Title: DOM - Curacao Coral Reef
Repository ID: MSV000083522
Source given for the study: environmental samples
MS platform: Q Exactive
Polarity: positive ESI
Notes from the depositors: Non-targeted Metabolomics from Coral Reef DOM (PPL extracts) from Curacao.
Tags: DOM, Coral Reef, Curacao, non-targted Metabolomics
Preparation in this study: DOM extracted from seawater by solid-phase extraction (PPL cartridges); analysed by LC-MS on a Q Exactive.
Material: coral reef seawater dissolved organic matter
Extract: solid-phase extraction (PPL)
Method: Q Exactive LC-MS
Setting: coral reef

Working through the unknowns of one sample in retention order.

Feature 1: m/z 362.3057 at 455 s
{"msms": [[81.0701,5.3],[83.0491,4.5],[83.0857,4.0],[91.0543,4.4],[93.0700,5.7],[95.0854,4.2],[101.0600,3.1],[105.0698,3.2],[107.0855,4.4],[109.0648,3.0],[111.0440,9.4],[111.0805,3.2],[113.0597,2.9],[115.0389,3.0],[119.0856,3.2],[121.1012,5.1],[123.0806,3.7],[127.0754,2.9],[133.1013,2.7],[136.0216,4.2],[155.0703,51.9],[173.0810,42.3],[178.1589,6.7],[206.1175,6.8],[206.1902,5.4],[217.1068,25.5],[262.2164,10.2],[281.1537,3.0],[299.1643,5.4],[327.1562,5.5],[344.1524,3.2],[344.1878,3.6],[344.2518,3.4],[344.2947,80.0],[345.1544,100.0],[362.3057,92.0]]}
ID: Tentative composition C23H40NO2+. Some main peaks are unassigned, so the spectrum may be mixed.

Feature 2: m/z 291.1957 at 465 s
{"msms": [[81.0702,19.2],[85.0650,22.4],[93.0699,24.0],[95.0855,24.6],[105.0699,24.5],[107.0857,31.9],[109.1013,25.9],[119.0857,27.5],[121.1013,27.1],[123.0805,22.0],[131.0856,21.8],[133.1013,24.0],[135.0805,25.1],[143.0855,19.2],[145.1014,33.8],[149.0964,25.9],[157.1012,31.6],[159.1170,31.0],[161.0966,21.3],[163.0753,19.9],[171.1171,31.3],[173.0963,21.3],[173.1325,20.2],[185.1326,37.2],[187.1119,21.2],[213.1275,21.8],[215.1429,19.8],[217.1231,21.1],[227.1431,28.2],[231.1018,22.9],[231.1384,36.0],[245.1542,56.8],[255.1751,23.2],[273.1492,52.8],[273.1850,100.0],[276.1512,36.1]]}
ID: Ion C18H27O3+, likely [M+H]+ of C18H26O3; structure open.
Assigned peaks: 81.0702: C6H9+; 85.0650: C5H9O+; 93.0699: C7H9+ loss of C11H18O3; 95.0855: C7H11+ loss of C11H16O3; 105.0699: C8H9+ loss of C10H18O3; 107.0857: C8H11+ loss of C10H16O3; 109.1013: C8H13+ loss of C10H14O3; 119.0857: C9H11+ loss of C9H16O3; 121.1013: C9H13+ loss of C9H14O3; 123.0805: C8H11O+ loss of C10H16O2; 131.0856: C10H11+ loss of C8H16O3; 133.1013: C10H13+ loss of C8H14O3; 135.0805: C9H11O+ loss of C9H16O2; 143.0855: C11H11+ loss of C7H16O3; 145.1014: C11H13+ loss of C7H14O3; 149.0964: C10H13O+ loss of C8H14O2; 157.1012: C12H13+ loss of C6H14O3; 159.1170: C12H15+ loss of C6H12O3; 161.0966: C11H13O+ loss of C7H14O2; 163.0753: C10H11O2+ loss of C8H16O; 171.1171: C13H15+ loss of C5H12O3; 173.0963: C12H13O+ loss of C6H14O2; 173.1325: C13H17+ loss of C5H10O3; 185.1326: C14H17+ loss of C4H10O3; 187.1119: C13H15O+ loss of C5H12O2; 213.1275: C15H17O+ loss of C3H10O2; 215.1429: C15H19O+ loss of C3H8O2; 217.1231: C14H17O2+ loss of C4H10O; 227.1431: C16H19O+ loss of C2H8O2; 231.1384: C15H19O2+ loss of C3H8O; 245.1542: C16H21O2+ loss of C2H6O; 255.1751: C18H23O+ loss of 2 H2O; 273.1850: C18H25O2+ loss of H2O
Possible structures for C18H26O3 [M+H]+ (probability): Ecklonialactone A, CCC1OC(=O)CCCCC=CCC=CC2C1CC1OC12 (6%); CCC1OC2C3CC1C2C=CCC=CCCCCC(=O)O3 (5%); not listed (89%)

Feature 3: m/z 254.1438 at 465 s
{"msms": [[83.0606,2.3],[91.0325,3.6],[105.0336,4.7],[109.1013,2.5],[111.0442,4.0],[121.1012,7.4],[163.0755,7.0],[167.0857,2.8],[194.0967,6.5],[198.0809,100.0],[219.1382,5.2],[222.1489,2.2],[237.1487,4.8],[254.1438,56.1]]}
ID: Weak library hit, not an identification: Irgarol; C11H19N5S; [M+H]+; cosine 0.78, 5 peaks. No confident formula. Neutral losses: C4H8 to 198.0809. By mass alone: 121.1012 C9H13+.

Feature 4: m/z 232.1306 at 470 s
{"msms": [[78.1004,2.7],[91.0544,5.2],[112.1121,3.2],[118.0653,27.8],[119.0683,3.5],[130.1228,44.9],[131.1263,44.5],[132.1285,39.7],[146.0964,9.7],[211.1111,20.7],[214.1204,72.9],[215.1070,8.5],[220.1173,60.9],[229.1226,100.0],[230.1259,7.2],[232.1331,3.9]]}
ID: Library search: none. No confident formula. Neutral losses: H2O to 214.1204. By mass alone: 130.1228 C7H16NO+, 91.0544 C7H7+.

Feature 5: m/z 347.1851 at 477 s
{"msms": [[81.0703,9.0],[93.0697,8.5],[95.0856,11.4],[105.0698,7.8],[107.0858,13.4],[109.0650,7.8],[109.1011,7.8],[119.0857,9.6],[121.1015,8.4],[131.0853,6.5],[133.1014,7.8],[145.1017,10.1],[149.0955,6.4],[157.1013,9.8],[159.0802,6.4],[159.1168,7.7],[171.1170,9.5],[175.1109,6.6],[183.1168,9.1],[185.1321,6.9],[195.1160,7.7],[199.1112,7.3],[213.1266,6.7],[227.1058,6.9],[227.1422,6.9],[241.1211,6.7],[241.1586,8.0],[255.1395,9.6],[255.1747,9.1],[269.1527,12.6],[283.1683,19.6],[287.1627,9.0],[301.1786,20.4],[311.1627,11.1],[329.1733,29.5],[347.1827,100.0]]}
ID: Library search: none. No confident formula. Neutral losses: H2O to 329.1733, 2 H2O to 311.1627, CH2O2 to 301.1786, CH2O2 + H2O to 283.1683. By mass alone: 171.1170 C13H15+, 159.1168 C12H15+, 157.1013 C12H13+, 145.1017 C11H13+, 133.1014 C10H13+, 131.0853 C10H11+, 121.1015 C9H13+, 119.0857 C9H11+, 109.1011 C8H13+, 109.0650 C7H9O+, 107.0858 C8H11+, 105.0698 C8H9+, 95.0856 C7H11+, 93.0697 C7H9+, 81.0703 C6H9+.

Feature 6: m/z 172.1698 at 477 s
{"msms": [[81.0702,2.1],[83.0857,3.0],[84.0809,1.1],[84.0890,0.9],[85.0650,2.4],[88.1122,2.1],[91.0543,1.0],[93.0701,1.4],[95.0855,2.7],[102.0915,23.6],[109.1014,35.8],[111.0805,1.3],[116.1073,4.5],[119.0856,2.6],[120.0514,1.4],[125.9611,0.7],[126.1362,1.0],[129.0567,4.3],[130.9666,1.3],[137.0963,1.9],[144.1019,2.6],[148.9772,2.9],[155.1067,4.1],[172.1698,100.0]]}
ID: Ion C10H22NO+, likely [M+H]+ of C10H21NO; structure open.
Assigned peaks: 81.0702: C6H9+ loss of C4H13NO; 83.0857: C6H11+ loss of C4H11NO; 85.0650: C5H9O+ loss of C5H13N; 88.1122: C5H14N+ loss of C5H8O; 95.0855: C7H11+ loss of C3H11NO; 102.0915: C5H12NO+ loss of C5H10; 109.1014: C8H13+ loss of C2H9NO; 116.1073: C6H14NO+ loss of C4H8; 172.1698: C10H22NO+ (precursor)

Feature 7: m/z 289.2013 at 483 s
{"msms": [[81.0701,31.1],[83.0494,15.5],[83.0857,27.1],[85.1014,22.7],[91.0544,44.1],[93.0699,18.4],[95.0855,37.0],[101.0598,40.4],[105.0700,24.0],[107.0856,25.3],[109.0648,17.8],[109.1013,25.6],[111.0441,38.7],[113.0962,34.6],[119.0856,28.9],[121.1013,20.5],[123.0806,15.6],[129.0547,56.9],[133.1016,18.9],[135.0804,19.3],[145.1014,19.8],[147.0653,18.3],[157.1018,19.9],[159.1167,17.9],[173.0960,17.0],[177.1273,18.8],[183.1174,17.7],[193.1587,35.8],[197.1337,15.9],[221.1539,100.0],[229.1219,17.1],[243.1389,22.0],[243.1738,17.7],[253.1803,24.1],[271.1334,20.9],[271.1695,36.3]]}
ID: Tentatively the lipid FA 14:1;O3 methyl ester (C15H28O5, [M+H]+).
Assigned peaks: 81.0701: C6H9+; 83.0494: C5H7O+; 83.0857: C6H11+; 85.1014: C6H13+; 91.0544: C7H7+ loss of C8H22O5; 93.0699: C7H9+ loss of C8H20O5; 95.0855: C7H11+ loss of C8H18O5; 101.0598: C5H9O2+ loss of C10H20O3; 105.0700: C8H9+ loss of C7H20O5; 107.0856: C8H11+ loss of C7H18O5; 109.0648: C7H9O+ loss of C8H20O4; 109.1013: C8H13+ loss of C7H16O5; 111.0441: C6H7O2+ loss of C9H22O3; 113.0962: C7H13O+ loss of C8H16O4; 119.0856: C9H11+ loss of C6H18O5; 121.1013: C9H13+ loss of C6H16O5; 123.0806: C8H11O+ loss of C7H18O4; 129.0547: C6H9O3+ loss of C9H20O2; 133.1016: C10H13+ loss of C5H16O5; 135.0804: C9H11O+ loss of C6H18O4; 145.1014: C11H13+ loss of C4H16O5; 147.0653: C6H11O4+ loss of C9H18O; 157.1018: C12H13+ loss of C3H16O5; 159.1167: C12H15+ loss of C3H14O5; 173.0960: C12H13O+ loss of C3H16O4; 177.1273: C12H17O+ loss of C3H12O4; 193.1587: C13H21O+ loss of C2H8O4; 221.1539: C14H21O2+ loss of CH8O3; 253.1803: C15H25O3+ loss of 2 H2O

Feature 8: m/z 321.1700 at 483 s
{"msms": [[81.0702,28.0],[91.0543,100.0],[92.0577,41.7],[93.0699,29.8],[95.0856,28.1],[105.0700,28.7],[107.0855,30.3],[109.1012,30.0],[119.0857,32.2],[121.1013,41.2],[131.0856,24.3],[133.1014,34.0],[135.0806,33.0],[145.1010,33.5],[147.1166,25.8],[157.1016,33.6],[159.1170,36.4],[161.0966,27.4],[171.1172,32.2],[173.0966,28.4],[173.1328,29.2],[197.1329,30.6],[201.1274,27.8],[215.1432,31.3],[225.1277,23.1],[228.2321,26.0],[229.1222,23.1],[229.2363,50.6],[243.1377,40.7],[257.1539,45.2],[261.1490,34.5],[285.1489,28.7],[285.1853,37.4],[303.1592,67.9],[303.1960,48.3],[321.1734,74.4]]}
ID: Ion C18H25O5+, likely [M+H]+ of C18H24O5; structure open.
Assigned peaks: 81.0702: C6H9+; 91.0543: C7H7+; 93.0699: C7H9+; 95.0856: C7H11+; 105.0700: C8H9+; 107.0855: C8H11+; 109.1012: C8H13+; 119.0857: C9H11+; 121.1013: C9H13+; 131.0856: C10H11+ loss of C8H14O5; 133.1014: C10H13+ loss of C8H12O5; 135.0806: C9H11O+ loss of C9H14O4; 145.1010: C11H13+ loss of C7H12O5; 147.1166: C11H15+ loss of C7H10O5; 157.1016: C12H13+ loss of C6H12O5; 159.1170: C12H15+ loss of C6H10O5; 161.0966: C11H13O+ loss of C7H12O4; 171.1172: C13H15+ loss of C5H10O5; 173.0966: C12H13O+ loss of C6H12O4; 173.1328: C13H17+ loss of C5H8O5; 197.1329: C15H17+ loss of C3H8O5; 201.1274: C14H17O+ loss of C4H8O4; 215.1432: C15H19O+ loss of C3H6O4; 225.1277: C16H17O+ loss of C2H8O4; 229.1222: C15H17O2+ loss of C3H8O3; 243.1377: C16H19O2+ loss of C2H6O3; 257.1539: C17H21O2+ loss of CH2O2 + H2O; 261.1490: C16H21O3+ loss of C2H4O2; 285.1489: C18H21O3+ loss of 2 H2O; 303.1592: C18H23O4+ loss of H2O; 321.1734: C18H25O5+ (precursor)
